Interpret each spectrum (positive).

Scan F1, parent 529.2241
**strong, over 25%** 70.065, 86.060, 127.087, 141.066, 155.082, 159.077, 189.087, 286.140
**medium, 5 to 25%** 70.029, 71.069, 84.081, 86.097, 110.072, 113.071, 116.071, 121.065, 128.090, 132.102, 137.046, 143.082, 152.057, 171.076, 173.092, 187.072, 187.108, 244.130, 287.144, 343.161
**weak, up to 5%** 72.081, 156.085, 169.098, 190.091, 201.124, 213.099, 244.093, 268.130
Low-mass fragments fit 173.092 C7H13N2O3+, 171.076 C7H11N2O3+, 159.077 C6H11N2O3+, 155.082 C7H11N2O2+, 143.082 C6H11N2O2+, 141.066 C6H9N2O2+, 137.046 C5H5N4O+, 132.102 C6H14NO2+, 127.087 C6H11N2O+, 121.065 C8H9O+, 116.071 C5H10NO2+, 113.071 C5H9N2O+, 110.072 C5H8N3+, 86.097 C5H12N+, 86.060 C4H8NO+, 84.081 C5H10N+, 70.065 C4H8N+, 70.029 C3H4NO+. It comes off at 0.4 min.

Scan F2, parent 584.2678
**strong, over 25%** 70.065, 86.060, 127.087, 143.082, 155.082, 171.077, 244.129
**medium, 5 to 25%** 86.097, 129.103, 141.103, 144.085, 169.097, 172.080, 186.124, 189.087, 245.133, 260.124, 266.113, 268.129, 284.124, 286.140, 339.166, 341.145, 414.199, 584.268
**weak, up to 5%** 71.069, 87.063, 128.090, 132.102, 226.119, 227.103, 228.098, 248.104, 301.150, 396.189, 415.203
Ion formula probably C24H38N7O10+. Estimated probability 0.52. It comes off at 0.4 min.
Assigned peaks: 70.065 = C4H8N+; 86.060 = C4H8NO+; 86.097 = C5H12N+; 127.087 = C6H11N2O+; 129.103 = C6H13N2O+; 132.102 = C6H14NO2+; 141.103 = C7H13N2O+; 143.082 = C6H11N2O2+; 155.082 = C7H11N2O2+; 169.097 = C8H13N2O2+; 171.077 = C7H11N2O3+; 186.124 = C8H16N3O2+; 189.087 = C7H13N2O4+; 226.119 = C10H16N3O3+; 227.103 = C10H15N2O4+; 228.098 = C9H14N3O4+; 244.129 = C10H18N3O4+; 248.104 = C12H14N3O3+; 260.124 = C10H18N3O5+; 266.113 = C12H16N3O4+; 268.129 = C12H18N3O4+; 284.124 = C12H18N3O5+; 286.140 = C12H20N3O5+; 414.199 = C17H28N5O7+ loss of C7H10N2O3; 584.268 = precursor
Possible structures for C24H37N7O10 [M+H]+ (probability): CC(NC(=O)CNC(=O)C(CCC(=O)O)NC(=O)C1CCCN1C(=O)CNC(=O)C1CCCN1)C(=O)NCC(=O)O 0.10; CC(NC(=O)C1CCCN1C(=O)C(CC(=O)O)NC(=O)CNC(=O)C(C)NC(=O)C1CCCN1C(=O)CN)C(=O)O 0.04; not listed 0.86

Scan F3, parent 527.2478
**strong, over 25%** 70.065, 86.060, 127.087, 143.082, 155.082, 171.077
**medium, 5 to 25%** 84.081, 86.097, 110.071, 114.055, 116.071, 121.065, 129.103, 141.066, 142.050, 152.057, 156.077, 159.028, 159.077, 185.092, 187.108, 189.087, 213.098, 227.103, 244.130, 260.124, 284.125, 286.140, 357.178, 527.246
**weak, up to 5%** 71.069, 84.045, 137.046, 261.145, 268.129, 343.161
Low-mass fragments fit 171.077 C7H11N2O3+, 159.077 C6H11N2O3+, 156.077 C6H10N3O2+, 155.082 C7H11N2O2+, 143.082 C6H11N2O2+, 142.050 C6H8NO3+, 141.066 C6H9N2O2+, 129.103 C6H13N2O+, 127.087 C6H11N2O+, 121.065 C8H9O+, 116.071 C5H10NO2+, 114.055 C5H8NO2+, 110.071 C5H8N3+, 86.097 C5H12N+, 86.060 C4H8NO+, 84.081 C5H10N+, 70.065 C4H8N+. It comes off at 0.4 min.

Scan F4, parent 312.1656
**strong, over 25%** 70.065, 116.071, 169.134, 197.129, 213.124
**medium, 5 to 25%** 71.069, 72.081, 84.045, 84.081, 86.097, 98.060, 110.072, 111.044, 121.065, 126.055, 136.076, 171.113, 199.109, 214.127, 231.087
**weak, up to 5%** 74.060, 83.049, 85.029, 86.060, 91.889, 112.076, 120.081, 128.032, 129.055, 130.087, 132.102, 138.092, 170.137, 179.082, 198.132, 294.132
Composition C12H26NO8+; not identified further. Another ion of the same compound would help confirm this. It comes off at 0.4 min.

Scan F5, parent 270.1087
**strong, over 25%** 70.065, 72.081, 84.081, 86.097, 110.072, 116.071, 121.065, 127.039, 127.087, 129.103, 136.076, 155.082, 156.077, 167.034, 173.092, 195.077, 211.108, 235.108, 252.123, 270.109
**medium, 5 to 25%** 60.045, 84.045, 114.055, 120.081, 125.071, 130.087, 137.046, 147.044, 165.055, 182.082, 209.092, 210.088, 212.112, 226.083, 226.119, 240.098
Ion formula probably C11H16N3O5+. Estimated probability 0.54. It comes off at 0.5 min.
Assigned peaks: 60.045 = C2H6NO+; 70.065 = C4H8N+; 72.081 = C4H10N+ loss of C7H6N2O5; 84.045 = C4H6NO+ loss of C7H10N2O4; 84.081 = C5H10N+ loss of C6H6N2O5; 86.097 = C5H12N+ loss of C6H4N2O5; 110.072 = C5H8N3+ loss of C6H8O5; 114.055 = C5H8NO2+ loss of C6H8N2O3; 116.071 = C5H10NO2+ loss of C6H6N2O3; 120.081 = C8H10N+ loss of C3H6N2O5; 121.065 = C8H9O+ loss of C3H7N3O4; 125.071 = C6H9N2O+ loss of C5H7NO4; 127.039 = C6H7O3+ loss of C5H9N3O2; 127.087 = C6H11N2O+ loss of C5H5NO4; 129.103 = C6H13N2O+ loss of C5H3NO4; 130.087 = C6H12NO2+ loss of C5H4N2O3; 136.076 = C8H10NO+ loss of C3H6N2O4; 147.044 = C9H7O2+ loss of C2H9N3O3; 155.082 = C7H11N2O2+ loss of C4H5NO3; 156.077 = C6H10N3O2+ loss of C5H6O3; 165.055 = C9H9O3+ loss of C2H7N3O2; 167.034 = C8H7O4+ loss of C3H9N3O; 173.092 = C7H13N2O3+ loss of C4H3NO2; 182.082 = C9H12NO3+ loss of C2H4N2O2; 195.077 = C9H11N2O3+ loss of C2H5NO2; 209.092 = C10H13N2O3+ loss of CH3NO2; 210.088 = C9H12N3O3+ loss of C2H4O2; 211.108 = C10H15N2O3+ loss of CHNO2; 226.083 = C9H12N3O4+ loss of C2H4O; 226.119 = C10H16N3O3+ loss of CO2; 240.098 = C10H14N3O4+ loss of CH2O; 270.109 = precursor

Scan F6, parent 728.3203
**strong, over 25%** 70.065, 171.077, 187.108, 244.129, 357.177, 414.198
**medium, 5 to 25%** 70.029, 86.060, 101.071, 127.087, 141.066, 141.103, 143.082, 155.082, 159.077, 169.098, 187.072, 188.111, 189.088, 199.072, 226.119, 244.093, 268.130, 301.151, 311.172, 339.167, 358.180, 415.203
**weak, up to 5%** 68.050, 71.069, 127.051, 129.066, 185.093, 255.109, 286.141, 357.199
Low-mass fragments fit 171.077 C7H11N2O3+, 169.098 C8H13N2O2+, 159.077 C6H11N2O3+, 155.082 C7H11N2O2+, 143.082 C6H11N2O2+, 141.103 C7H13N2O+, 141.066 C6H9N2O2+, 127.087 C6H11N2O+, 101.071 C4H9N2O+, 86.060 C4H8NO+, 70.065 C4H8N+, 70.029 C3H4NO+. Ranked ion formulas (unconfirmed): C28H50N5O17+ (96% of fragment height). It comes off at 0.5 min.

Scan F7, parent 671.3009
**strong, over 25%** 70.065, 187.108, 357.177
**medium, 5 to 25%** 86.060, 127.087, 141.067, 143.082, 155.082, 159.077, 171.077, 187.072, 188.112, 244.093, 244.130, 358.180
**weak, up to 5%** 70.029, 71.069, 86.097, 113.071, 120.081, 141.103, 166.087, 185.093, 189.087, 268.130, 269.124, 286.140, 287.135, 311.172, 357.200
Low-mass fragments fit 171.077 C7H11N2O3+, 159.077 C6H11N2O3+, 155.082 C7H11N2O2+, 143.082 C6H11N2O2+, 141.067 C6H9N2O2+, 127.087 C6H11N2O+, 86.060 C4H8NO+, 70.065 C4H8N+. It comes off at 0.5 min.

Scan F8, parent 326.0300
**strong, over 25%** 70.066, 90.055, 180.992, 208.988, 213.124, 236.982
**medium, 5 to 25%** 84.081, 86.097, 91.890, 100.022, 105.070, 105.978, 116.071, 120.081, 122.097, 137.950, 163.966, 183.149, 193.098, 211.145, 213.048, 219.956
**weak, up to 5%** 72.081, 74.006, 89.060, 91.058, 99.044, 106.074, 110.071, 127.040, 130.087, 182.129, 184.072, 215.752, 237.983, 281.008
Low-mass fragments fit 122.097 C8H12N+, 120.081 C8H10N+, 116.071 C5H10NO2+, 105.070 C8H9+, 90.055 C3H8NO2+, 86.097 C5H12N+, 84.081 C5H10N+, 70.066 C4H8N+. It comes off at 0.7 min.

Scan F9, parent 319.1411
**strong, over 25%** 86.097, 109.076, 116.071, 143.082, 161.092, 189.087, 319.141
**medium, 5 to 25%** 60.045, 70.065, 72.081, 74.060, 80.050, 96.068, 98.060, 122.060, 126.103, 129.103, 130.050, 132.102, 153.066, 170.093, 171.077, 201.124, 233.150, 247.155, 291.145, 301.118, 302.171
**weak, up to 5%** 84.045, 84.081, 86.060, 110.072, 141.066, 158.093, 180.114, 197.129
Losses from the precursor: CO to 291.145. Low-mass fragments fit 171.077 C7H11N2O3+, 170.093 C7H12N3O2+, 161.092 C6H13N2O3+, 158.093 C6H12N3O2+, 153.066 C7H9N2O2+, 143.082 C6H11N2O2+, 141.066 C6H9N2O2+, 132.102 C6H14NO2+, 130.050 C5H8NO3+, 129.103 C6H13N2O+, 126.103 C6H12N3+, 122.060 C7H8NO+, 116.071 C5H10NO2+, 110.072 C5H8N3+, 109.076 C6H9N2+, 98.060 C5H8NO+, 86.097 C5H12N+, 86.060 C4H8NO+, 84.081 C5H10N+, 84.045 C4H6NO+, 80.050 C5H6N+, 74.060 C3H8NO+, 72.081 C4H10N+, 70.065 C4H8N+, 60.045 C2H6NO+. Ranked ion formulas (unconfirmed): C15H19N4O4+ (92% of fragment height). It comes off at 0.7 min.

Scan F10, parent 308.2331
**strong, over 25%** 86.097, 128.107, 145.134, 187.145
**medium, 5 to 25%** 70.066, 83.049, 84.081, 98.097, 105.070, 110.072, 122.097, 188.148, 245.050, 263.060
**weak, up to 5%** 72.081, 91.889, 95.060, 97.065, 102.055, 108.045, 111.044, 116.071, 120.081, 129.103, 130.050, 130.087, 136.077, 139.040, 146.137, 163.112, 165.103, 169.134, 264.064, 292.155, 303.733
Low-mass fragments fit 145.134 C7H17N2O+, 128.107 C7H14NO+, 122.097 C8H12N+, 110.072 C5H8N3+, 105.070 C8H9+, 98.097 C6H12N+, 86.097 C5H12N+, 84.081 C5H10N+, 83.049 C5H7O+, 70.066 C4H8N+. Ranked ion formulas (unconfirmed): C17H30N3O2+ (84% of fragment height). It comes off at 0.7 min.

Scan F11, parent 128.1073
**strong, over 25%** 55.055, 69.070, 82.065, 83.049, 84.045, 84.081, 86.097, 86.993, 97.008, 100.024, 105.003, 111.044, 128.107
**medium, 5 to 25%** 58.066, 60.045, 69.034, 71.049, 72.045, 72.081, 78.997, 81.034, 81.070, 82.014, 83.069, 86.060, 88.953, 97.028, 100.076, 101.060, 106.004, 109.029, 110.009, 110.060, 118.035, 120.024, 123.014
Ion formula probably C7H14NO+. May be an in-source fragment. Estimated probability 0.78. It comes off at 0.8 min.
Assigned peaks: 55.055 = C4H7+ loss of C3H7NO; 58.066 = C3H8N+ loss of C4H6O; 60.045 = C2H6NO+ loss of C5H8; 69.034 = C4H5O+ loss of C3H9N; 69.070 = C5H9+ loss of C2H5NO; 71.049 = C4H7O+ loss of C3H7N; 72.045 = C3H6NO+ loss of C4H8; 72.081 = C4H10N+ loss of C3H4O; 81.070 = C6H9+ loss of CH5NO; 82.065 = C5H8N+ loss of C2H6O; 83.049 = C5H7O+ loss of C2H7N; 84.045 = C4H6NO+ loss of C3H8; 84.081 = C5H10N+ loss of C2H4O; 86.060 = C4H8NO+ loss of C3H6; 86.097 = C5H12N+ loss of C2H2O; 100.076 = C5H10NO+ loss of C2H4; 128.107 = precursor

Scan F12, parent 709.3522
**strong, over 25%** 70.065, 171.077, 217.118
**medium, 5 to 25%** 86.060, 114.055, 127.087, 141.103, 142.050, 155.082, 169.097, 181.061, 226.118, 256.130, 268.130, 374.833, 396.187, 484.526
Low-mass fragments fit 171.077 C7H11N2O3+, 169.097 C8H13N2O2+, 155.082 C7H11N2O2+, 142.050 C6H8NO3+, 141.103 C7H13N2O+, 127.087 C6H11N2O+, 114.055 C5H8NO2+, 86.060 C4H8NO+, 70.065 C4H8N+. It comes off at 0.8 min.

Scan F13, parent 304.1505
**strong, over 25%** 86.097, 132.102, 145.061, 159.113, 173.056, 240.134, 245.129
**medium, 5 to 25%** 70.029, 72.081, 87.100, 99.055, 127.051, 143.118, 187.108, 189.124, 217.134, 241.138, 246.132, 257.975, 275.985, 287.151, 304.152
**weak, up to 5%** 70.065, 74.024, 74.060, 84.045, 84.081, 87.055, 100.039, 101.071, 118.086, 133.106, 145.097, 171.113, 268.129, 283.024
Likely formula C12H21N3O6 ([M+H]+, ion C12H22N3O6+). This scan alone may not settle the call. Estimated probability 0.89. It comes off at 0.9 min.
Assigned peaks: 70.029 = C3H4NO+; 70.065 = C4H8N+; 72.081 = C4H10N+; 74.060 = C3H8NO+; 84.045 = C4H6NO+; 84.081 = C5H10N+; 86.097 = C5H12N+; 87.055 = C3H7N2O+; 99.055 = C4H7N2O+; 100.039 = C4H6NO2+; 127.051 = C5H7N2O2+ loss of C7H15NO4; 132.102 = C6H14NO2+ loss of C6H8N2O4; 143.118 = C7H15N2O+ loss of C5H7NO5; 145.061 = C5H9N2O3+ loss of C7H13NO3; 159.113 = C7H15N2O2+ loss of C5H7NO4; 173.056 = C6H9N2O4+ loss of C6H13NO2; 187.108 = C8H15N2O3+ loss of C4H7NO3; 189.124 = C8H17N2O3+ loss of C4H5NO3; 240.134 = C11H18N3O3+ loss of CH2O2 + H2O; 304.152 = precursor
Possible structures for C12H21N3O6 [M+H]+ (probability): Asp-Gly-Leu, CC(C)CC(NC(=O)CNC(=O)C(N)CC(=O)O)C(=O)O 0.12; Asp-Gly-Ile, CCC(C)C(NC(=O)CNC(=O)C(N)CC(=O)O)C(=O)O 0.06; not listed 0.82

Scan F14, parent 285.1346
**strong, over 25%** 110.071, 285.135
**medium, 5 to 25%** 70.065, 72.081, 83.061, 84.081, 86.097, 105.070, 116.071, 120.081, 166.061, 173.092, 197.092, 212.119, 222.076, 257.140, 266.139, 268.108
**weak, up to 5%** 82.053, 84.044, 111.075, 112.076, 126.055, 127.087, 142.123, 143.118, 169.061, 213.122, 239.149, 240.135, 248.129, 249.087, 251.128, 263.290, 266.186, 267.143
[M+H]+ of C15H16N4O2; a weak lead is CYCLO(-HIS-PHE), O=C1NC(Cc2cnc[nH]2)C(=O)NC1Cc1ccccc1 or something close to it. Estimated probability 0.53. It comes off at 0.9 min.
Assigned peaks: 70.065 = C4H8N+; 72.081 = C4H10N+; 83.061 = C4H7N2+; 84.044 = C4H6NO+; 84.081 = C5H10N+; 86.097 = C5H12N+ loss of C10H5N3O2; 105.070 = C8H9+ loss of C7H8N4O2; 110.071 = C5H8N3+ loss of C10H9NO2; 116.071 = C5H10NO2+ loss of C10H7N3; 120.081 = C8H10N+ loss of C7H7N3O2; 126.055 = C6H8NO2+ loss of C9H9N3; 127.087 = C6H11N2O+ loss of C9H6N2O; 166.061 = C7H8N3O2+ loss of C8H9N; 212.119 = C13H14N3+ loss of C2H3NO2; 257.140 = C14H17N4O+ loss of CO; 268.108 = C15H14N3O2+ loss of NH3; 285.135 = precursor
Possible structures (probability): CYCLO(-HIS-PHE), O=C1NC(Cc2cnc[nH]2)C(=O)NC1Cc1ccccc1 as [M+H]+ 0.53; Phe-his, NC(Cc1ccccc1)C(=O)NC(Cc1cnc[nH]1)C(=O)O as [M+H-H2O]+ 0.04; not listed 0.43

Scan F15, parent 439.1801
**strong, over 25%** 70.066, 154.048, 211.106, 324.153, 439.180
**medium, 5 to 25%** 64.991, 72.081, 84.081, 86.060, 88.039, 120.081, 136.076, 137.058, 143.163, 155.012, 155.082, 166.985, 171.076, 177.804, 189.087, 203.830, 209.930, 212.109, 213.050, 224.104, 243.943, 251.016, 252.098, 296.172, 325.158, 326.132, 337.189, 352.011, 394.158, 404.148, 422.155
Likely formula C17H28N4O8 ([M+Na]+, ion C17H28N4NaO8+). Another ion of the same compound would help confirm this. Estimated probability 0.84. It comes off at 1.1 min.
Assigned peaks: 70.066 = C4H8N+; 72.081 = C4H10N+; 84.081 = C5H10N+; 86.060 = C4H8NO+; 88.039 = C3H6NO2+; 120.081 = C8H10N+; 136.076 = C8H10NO+; 137.058 = C6H10NaO2+; 154.048 = C5H9NNaO3+; 155.082 = C7H11N2O2+; 171.076 = C7H11N2O3+; 189.087 = C7H13N2O4+; 211.106 = C8H16N2NaO3+; 224.104 = C10H14N3O3+; 251.016 = C9H8NaO7+ loss of C8H20N4O; 252.098 = C11H14N3O4+ loss of C6H14NNaO4; 296.172 = C12H26NO7+ loss of C5H2N3NaO; 324.153 = C13H23N3NaO5+ loss of C4H5NO3; 326.132 = C12H21N3NaO6+ loss of C5H7NO2; 337.189 = C16H25N4O4+ loss of CH3NaO4; 394.158 = C16H25N3NaO7+ loss of CH3NO; 422.155 = C17H25N3NaO8+ loss of NH3; 439.180 = precursor

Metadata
Sample origin: Homo sapiens
MS platform: Q Exactive
Preparation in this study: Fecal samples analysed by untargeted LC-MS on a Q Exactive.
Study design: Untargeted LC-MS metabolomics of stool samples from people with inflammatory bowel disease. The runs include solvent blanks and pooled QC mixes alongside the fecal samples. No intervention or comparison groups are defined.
Material: feces
Clinical group: inflammatory bowel disease
Data set: IBD Stool Samples Metabolomics
